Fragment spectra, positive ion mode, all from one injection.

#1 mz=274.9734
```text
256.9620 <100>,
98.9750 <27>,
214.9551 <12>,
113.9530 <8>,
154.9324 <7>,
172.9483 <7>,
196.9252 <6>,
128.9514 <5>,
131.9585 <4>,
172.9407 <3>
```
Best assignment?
Likely inorganic or metal-containing ion. It comes off at 6 s.

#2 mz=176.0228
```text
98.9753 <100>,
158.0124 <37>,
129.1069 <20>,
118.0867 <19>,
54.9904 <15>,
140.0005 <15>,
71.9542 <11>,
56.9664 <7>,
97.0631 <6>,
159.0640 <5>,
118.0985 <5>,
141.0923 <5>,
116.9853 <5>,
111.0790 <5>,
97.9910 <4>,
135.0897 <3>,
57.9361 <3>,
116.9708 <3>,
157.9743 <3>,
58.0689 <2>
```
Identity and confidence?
Reads as calcium adduct ion (CaC4H10NO4+). It comes off at 9 s.

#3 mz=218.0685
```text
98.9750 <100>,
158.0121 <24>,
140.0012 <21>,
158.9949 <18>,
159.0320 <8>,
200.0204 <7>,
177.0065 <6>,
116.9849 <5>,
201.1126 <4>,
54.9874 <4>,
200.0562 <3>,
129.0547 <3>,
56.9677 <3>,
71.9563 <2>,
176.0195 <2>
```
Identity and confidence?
Reads as calcium adduct ion (CaC7H16NO4+). It comes off at 9 s.

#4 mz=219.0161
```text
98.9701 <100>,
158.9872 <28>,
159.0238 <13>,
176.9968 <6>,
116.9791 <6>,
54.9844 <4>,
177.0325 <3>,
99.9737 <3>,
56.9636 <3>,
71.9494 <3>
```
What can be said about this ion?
Likely inorganic or metal-containing ion. It comes off at 12 s.

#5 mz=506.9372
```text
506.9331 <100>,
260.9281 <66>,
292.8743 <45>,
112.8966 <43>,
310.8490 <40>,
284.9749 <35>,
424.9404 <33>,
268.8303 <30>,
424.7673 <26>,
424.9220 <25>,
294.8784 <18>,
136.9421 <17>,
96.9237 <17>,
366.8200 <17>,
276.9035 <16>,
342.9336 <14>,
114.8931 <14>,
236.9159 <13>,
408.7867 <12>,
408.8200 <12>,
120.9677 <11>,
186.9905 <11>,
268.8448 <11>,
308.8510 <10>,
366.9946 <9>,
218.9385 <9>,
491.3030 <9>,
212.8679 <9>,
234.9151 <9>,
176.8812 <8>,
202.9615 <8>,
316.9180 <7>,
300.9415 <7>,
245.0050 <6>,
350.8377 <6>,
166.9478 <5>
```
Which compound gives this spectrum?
Likely inorganic or metal-containing ion. It comes off at 24 s.

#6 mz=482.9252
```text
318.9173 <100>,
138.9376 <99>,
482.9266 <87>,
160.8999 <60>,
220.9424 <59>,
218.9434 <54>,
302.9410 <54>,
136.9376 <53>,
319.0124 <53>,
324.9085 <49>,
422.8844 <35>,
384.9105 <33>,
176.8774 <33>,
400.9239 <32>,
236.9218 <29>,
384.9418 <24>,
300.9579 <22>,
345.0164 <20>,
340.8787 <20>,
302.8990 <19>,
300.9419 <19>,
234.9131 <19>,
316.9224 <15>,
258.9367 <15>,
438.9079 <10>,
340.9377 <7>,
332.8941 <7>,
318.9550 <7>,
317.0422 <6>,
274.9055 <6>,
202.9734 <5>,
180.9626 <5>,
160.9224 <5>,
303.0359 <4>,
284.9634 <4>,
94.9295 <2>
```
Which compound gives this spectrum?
Likely inorganic or metal-containing ion. It comes off at 26 s.

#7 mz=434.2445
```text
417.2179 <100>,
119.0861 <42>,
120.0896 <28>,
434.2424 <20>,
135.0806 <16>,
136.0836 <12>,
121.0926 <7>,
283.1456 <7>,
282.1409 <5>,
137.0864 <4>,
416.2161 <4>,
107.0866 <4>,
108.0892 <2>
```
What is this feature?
Precursor loses NH3 to 417.2179. Candidate ion formulas, none certain: C26H32N3O3+ 0.79. If right, neutral C26H31N3O3, [M+H]+. Under C26H32N3O3+: fragment formulas: 417.2179 C26H29N2O3+, 283.1456 C17H19N2O2+, 135.0806 C9H11O+, 119.0861 C9H11+. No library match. It comes off at 38 s.

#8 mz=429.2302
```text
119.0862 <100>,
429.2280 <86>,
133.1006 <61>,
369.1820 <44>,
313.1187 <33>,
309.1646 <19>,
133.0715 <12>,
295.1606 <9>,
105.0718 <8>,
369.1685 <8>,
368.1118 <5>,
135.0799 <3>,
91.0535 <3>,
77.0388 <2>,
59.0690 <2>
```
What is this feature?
Ion formula probably C25H33O6+. This scan alone may not settle the call. It comes off at 48 s.
Annotated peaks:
m/z 119.0862 C9H11+
m/z 133.1006 C10H13+
m/z 309.1646 C24H21+
m/z 369.1685 C22H25O5+ (C3H8O lost)
m/z 429.2280 C25H33O6+ (precursor)
Candidates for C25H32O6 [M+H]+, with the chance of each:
Cc1ccc(C2OC3COC(c4ccc(C(C)C)cc4)OC3C(C(O)CO)O2)cc1C 0.07
Cc1ccc(C2OCC3OC(c4ccc(C(C)C)cc4)OC(C(O)CO)C3O2)cc1C 0.04
other 0.89

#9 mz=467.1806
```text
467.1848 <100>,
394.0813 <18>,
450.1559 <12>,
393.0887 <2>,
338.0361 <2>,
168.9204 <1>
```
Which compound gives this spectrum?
Ion formula probably C25H32KO6+. Another ion of the same compound would help confirm this. It comes off at 49 s.

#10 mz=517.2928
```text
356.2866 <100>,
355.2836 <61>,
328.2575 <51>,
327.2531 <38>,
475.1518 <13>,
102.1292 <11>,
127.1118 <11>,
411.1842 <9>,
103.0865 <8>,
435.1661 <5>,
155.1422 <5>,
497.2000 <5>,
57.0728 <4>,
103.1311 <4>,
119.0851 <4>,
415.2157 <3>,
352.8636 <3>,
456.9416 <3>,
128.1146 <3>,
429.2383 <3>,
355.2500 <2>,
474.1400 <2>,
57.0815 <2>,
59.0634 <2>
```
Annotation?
By mass alone: 103.0865 C4H11N2O+, 102.1292 C6H16N+. Formula: undetermined. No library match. It comes off at 51 s.

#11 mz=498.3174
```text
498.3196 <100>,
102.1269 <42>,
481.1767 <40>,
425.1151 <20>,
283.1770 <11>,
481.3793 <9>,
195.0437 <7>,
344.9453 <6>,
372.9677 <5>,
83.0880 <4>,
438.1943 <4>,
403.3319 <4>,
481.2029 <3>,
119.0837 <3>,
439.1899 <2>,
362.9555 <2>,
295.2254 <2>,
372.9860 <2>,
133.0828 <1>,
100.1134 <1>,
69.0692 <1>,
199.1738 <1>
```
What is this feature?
Ion formula probably C25H49KNO6+. Another ion of the same compound would help confirm this. It comes off at 59 s.

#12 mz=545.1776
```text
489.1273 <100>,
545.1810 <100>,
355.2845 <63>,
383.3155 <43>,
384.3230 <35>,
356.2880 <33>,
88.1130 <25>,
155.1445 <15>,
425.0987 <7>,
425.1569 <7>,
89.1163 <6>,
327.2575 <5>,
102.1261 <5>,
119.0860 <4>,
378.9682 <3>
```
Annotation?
By mass alone: 155.1445 C10H19O+, 88.1130 C5H14N+. Formula: undetermined. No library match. It comes off at 60 s.

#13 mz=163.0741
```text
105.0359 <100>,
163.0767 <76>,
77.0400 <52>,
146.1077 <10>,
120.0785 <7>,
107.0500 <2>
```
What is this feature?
Ion formula probably C10H11O2+. This scan alone may not settle the call. It comes off at 61 s.

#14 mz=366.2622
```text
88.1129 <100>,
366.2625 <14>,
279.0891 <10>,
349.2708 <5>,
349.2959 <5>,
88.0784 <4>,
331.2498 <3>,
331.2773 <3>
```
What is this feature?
By mass alone: 88.1129 C5H14N+. Candidate ion formulas, none certain: C21H36NO4+ 0.44. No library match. It comes off at 72 s.

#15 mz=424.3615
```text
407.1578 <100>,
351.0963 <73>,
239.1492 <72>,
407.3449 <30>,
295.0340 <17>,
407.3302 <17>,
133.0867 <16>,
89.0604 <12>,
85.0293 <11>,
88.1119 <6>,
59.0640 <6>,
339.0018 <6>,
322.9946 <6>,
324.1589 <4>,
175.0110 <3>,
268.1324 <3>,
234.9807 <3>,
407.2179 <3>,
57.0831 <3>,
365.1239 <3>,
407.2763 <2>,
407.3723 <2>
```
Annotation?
Ion formula probably C22H50NO6+. It comes off at 76 s.

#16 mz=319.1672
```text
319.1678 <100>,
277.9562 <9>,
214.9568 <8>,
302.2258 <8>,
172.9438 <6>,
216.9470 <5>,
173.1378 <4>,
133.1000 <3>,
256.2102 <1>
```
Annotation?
Ion formula C20H24NaO2+; adduct and structure open. Another ion of the same compound would help confirm this. It comes off at 81 s.

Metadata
Sample origin: Homo sapiens
Method: positive mode
Clinical group: retinal detachment
Material: vitreous body
Title: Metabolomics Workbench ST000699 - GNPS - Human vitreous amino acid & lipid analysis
